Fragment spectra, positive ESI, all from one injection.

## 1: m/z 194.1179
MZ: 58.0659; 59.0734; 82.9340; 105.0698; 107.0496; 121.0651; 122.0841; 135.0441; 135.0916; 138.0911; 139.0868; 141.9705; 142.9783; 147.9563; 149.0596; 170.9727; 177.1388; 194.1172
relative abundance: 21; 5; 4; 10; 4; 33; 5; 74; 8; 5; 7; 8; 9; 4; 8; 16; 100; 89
annotation: C3H8N+ (C8H8O2 lost); -; -; C8H9+ (C3H7NO2 lost); C7H7O+ (C4H9NO lost); C8H9O+ (C3H7NO lost); -; C8H7O2+ (C3H9N lost); -; C8H12NO+ (C3H4O lost); -; -; -; -; C9H9O2+ (C2H7N lost); -; -; C11H16NO2+ (precursor)
ID: Ion formula probably C11H16NO2+. It comes off at 87 s.

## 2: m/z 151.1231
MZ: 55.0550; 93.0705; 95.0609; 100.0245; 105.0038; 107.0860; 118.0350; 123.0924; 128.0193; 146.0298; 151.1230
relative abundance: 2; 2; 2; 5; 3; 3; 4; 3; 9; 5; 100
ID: Ion formula probably C9H15N2+. This ion alone may not settle the call. It comes off at 88 s.

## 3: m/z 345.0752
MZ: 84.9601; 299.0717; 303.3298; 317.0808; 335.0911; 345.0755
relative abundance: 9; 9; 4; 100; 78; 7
annotation: -; -; -; C20H13O4+ (CO lost); -; C21H13O5+ (precursor)
ID: Ion formula probably C21H13O5+. It comes off at 88 s.

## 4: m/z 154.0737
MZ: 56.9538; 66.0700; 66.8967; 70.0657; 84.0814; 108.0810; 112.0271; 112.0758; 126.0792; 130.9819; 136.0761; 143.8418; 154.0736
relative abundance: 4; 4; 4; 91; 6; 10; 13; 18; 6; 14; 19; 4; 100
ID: Mass differences fit C3H6 to 112.0271. Fragments with one fitting formula: 112.0758 C6H10NO+, 108.0810 C7H10N+, 84.0814 C5H10N+. It comes off at 90 s.

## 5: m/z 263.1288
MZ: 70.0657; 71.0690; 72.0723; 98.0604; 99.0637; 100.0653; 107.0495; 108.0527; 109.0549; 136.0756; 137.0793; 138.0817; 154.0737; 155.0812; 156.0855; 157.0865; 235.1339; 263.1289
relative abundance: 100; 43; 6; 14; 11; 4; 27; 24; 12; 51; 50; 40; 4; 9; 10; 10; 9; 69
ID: Fragments with one fitting formula: 157.0865 C8H13O3+, 107.0495 C7H7O+, 98.0604 C5H8NO+, 70.0657 C4H8N+. Possible markers: 70.0657 (proline immonium). It comes off at 92 s.

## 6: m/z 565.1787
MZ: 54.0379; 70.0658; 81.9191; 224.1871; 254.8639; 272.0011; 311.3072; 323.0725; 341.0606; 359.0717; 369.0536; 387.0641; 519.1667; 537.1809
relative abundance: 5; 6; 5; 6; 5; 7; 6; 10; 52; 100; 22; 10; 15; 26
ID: Formula candidates: C27H30N2NaO10+ (57% of fragment height). It comes off at 95 s.

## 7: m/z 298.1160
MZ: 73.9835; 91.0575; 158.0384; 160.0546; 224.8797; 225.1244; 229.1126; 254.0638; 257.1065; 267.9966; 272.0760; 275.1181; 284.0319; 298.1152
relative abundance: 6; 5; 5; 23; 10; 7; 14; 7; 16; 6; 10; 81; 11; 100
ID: Ion formula C14H17N3NaO3+; adduct and structure open. This ion alone may not settle the call. Some main peaks are unassigned, so the spectrum may be mixed. It comes off at 95 s.

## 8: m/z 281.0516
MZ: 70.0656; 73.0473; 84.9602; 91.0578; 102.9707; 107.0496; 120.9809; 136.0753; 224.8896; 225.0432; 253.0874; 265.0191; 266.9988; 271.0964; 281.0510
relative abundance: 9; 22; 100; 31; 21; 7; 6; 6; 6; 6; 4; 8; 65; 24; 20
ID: Likely siloxane background ion. It comes off at 97 s.

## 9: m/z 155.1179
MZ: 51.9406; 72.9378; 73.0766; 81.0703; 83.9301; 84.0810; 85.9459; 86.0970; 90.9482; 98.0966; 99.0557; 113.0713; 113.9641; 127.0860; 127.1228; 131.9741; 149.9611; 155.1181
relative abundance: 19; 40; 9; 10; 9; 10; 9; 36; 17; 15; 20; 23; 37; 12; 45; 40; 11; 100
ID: Ion formula C8H15N2O+; adduct and structure open. A better scan would help confirm this. It comes off at 102 s.

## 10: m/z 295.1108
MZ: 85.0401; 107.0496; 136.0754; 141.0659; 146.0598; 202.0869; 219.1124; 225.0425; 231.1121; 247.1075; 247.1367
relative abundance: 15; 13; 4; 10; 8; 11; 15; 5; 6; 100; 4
annotation: C3H5N2O+; C7H7O+ (C7H12N2O2S lost); C8H10NO+ (C6H9NO2S lost); C6H9N2O2+ (C8H10OS lost); C9H8NO+ (C5H11NO2S lost); C12H12NO2+ (C2H7NOS lost); C12H15N2O2+ (C2H4OS lost); -; C13H15N2O2+ (CH4OS lost); C13H15N2O3+ (CH4S lost); -
ID: [M+H]+ of C14H18N2O3S; probably CSCCC1NC(=O)C(Cc2ccc(O)cc2)NC1=O or a near isomer. Likely class: Carboxylic acids and derivatives. It comes off at 106 s.
Candidates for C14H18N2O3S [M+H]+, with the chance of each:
CSCCC1NC(=O)C(Cc2ccc(O)cc2)NC1=O (0.76)
none of these (0.24)

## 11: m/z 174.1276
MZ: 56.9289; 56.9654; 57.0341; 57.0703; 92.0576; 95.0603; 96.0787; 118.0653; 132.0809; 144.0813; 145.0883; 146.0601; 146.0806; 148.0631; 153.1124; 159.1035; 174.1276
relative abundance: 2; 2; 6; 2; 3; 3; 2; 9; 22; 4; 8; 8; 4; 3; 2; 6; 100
annotation: -; -; -; C4H9+ (C8H7N lost); -; -; -; C8H8N+ (C4H8 lost); C9H10N+ (C3H6 lost); C10H10N+ (C2H6 lost); C10H11N+•; -; -; -; -; C11H13N+•; C12H16N+ (precursor)
ID: Likely 2,2,4-Trimethyl-1,2-dihydroquinoline, CC1=CC(C)(C)Nc2ccccc21 (C12H15N, [M+H]+). A better scan would help confirm this. It comes off at 107 s.
Candidates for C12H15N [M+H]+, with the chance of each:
2,2,4-Trimethyl-1,2-dihydroquinoline, CC1=CC(C)(C)Nc2ccccc21 (0.76)
none of these (0.24)

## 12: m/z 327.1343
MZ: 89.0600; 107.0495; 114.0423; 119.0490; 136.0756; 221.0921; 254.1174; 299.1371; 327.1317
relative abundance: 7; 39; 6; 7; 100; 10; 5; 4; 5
annotation: -; C7H7O+; -; C8H7O+; C8H10NO+ (C10H9NO3 lost); C11H13N2O3+ (C7H6O lost); C16H16NO2+ (C2H3NO2 lost); -; C18H19N2O4+ (precursor)
ID: [M+H]+ of C18H18N2O4; probably O=C1NC(Cc2ccc(O)cc2)C(=O)NC1Cc1ccc(O)cc1 or a near isomer. Likely class: Carboxylic acids and derivatives. It comes off at 108 s.
Candidates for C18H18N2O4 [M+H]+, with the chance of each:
O=C1NC(Cc2ccc(O)cc2)C(=O)NC1Cc1ccc(O)cc1 (0.78)
none of these (0.22)

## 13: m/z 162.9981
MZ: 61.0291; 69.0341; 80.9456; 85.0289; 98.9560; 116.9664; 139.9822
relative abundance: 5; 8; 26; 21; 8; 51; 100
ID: Likely inorganic or metal-containing ion. A better scan would help confirm this. It comes off at 109 s.

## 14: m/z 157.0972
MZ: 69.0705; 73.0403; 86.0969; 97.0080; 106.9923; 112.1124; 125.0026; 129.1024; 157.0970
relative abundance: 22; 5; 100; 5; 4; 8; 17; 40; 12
annotation: C5H9+ (C2H4N2O2 lost); C2H5N2O+ (C5H8O lost); C5H12N+ (C2HNO2 lost); -; -; -; -; C6H13N2O+ (CO lost); C7H13N2O2+ (precursor)
ID: C7H13N2O2+; most likely C7H12N2O2 as [M+H]+. No structure assigned. It comes off at 110 s.
Candidates, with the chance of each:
5-isobutylhydantoin, CC(C)CC1NC(=O)NC1=O as [M+H]+ (0.14)
5-butan-2-ylimidazolidine-2,4-dione, CCC(C)C1NC(=O)NC1=O as [M+H]+ (0.05)
CC(C)CC(NC(N)=O)C(=O)O as [M+H-H2O]+ (0.04)
none of these (0.77)

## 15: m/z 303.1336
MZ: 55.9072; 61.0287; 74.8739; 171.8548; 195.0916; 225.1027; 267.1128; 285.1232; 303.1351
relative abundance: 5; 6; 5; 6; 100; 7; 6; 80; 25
annotation: -; C2H5O2+; -; -; C13H11N2+ (C3H8O4 lost); C14H13N2O+ (C2H6O3 lost); C16H15N2O2+ (2 H2O lost); C16H17N2O3+ (H2O lost); C16H19N2O4+ (precursor)
ID: [M+H]+ of C16H18N2O4; best candidate, uncertain: Aspergillspin B, OCC(O)C(O)CC(O)c1nccc2c1[nH]c1ccccc12. It comes off at 112 s.
Candidates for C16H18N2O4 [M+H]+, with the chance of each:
Aspergillspin B, OCC(O)C(O)CC(O)c1nccc2c1[nH]c1ccccc12 (0.53)
none of these (0.47)

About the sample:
Source: Escherichia coli
Acquired on: Q Exactive HF
Preparation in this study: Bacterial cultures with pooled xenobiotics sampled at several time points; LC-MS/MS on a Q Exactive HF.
Time: time point 9
Method: Q Exactive HF
Data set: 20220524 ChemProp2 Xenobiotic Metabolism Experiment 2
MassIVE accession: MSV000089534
